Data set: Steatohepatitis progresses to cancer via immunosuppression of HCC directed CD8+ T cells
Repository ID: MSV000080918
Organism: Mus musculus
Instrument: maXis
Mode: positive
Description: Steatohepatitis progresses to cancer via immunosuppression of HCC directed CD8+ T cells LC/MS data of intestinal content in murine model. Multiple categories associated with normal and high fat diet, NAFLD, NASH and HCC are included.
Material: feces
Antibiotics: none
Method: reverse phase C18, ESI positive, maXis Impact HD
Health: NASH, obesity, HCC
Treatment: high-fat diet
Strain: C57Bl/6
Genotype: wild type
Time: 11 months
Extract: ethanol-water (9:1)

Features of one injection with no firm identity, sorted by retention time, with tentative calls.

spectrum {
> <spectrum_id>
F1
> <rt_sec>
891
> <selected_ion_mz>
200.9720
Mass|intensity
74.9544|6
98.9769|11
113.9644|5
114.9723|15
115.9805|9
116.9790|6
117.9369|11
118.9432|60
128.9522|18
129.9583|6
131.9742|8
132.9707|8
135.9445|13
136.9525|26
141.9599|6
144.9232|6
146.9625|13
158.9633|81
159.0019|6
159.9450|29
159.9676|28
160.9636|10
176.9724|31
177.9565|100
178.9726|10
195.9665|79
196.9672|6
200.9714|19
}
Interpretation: Reads as inorganic or metal-containing ion.

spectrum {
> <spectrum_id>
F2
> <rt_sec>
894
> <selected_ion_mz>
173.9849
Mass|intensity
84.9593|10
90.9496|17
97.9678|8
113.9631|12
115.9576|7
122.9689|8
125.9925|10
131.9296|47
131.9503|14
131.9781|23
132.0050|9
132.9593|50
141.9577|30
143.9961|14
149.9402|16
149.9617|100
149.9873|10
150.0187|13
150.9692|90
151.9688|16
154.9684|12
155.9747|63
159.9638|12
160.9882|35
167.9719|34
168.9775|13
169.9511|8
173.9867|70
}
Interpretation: Reads as inorganic or metal-containing ion.

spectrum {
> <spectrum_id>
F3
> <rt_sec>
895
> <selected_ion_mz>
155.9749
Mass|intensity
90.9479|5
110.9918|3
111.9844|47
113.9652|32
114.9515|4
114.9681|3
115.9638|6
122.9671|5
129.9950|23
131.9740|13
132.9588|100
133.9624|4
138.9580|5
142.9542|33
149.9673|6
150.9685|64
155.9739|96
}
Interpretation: Reads as inorganic or metal-containing ion.

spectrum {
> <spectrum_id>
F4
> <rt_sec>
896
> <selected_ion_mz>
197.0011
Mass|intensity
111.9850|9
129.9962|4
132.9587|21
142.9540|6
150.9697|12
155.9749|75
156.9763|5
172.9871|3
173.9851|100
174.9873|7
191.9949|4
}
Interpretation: Reads as inorganic or metal-containing ion.

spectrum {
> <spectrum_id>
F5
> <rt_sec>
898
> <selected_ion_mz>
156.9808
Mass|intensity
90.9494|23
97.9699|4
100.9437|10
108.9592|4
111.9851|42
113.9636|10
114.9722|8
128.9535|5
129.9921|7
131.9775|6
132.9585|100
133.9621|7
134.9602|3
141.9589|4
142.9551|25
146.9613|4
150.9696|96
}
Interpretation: Reads as inorganic or metal-containing ion.

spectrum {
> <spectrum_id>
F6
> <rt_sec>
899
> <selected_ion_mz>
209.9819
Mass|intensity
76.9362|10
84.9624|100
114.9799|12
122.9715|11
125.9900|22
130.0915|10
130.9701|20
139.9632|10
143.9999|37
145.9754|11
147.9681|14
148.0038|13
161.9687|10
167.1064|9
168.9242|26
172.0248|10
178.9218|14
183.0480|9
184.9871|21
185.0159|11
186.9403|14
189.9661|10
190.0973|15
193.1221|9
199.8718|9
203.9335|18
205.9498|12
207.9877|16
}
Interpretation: Reads as inorganic or metal-containing ion.

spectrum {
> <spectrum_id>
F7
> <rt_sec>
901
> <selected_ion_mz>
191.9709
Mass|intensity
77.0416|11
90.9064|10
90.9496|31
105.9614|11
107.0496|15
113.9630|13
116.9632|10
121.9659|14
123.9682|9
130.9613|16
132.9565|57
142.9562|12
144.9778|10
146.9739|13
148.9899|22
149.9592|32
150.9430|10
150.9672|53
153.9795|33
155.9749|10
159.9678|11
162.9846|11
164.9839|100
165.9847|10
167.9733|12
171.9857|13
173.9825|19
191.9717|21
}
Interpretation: Reads as inorganic or metal-containing ion.

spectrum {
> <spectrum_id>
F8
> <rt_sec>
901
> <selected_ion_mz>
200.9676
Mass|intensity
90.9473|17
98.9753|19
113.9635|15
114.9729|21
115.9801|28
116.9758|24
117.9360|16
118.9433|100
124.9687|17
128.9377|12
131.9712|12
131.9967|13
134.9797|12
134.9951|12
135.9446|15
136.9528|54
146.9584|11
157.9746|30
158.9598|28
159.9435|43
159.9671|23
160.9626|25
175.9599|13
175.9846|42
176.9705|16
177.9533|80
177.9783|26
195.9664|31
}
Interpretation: Reads as inorganic or metal-containing ion.
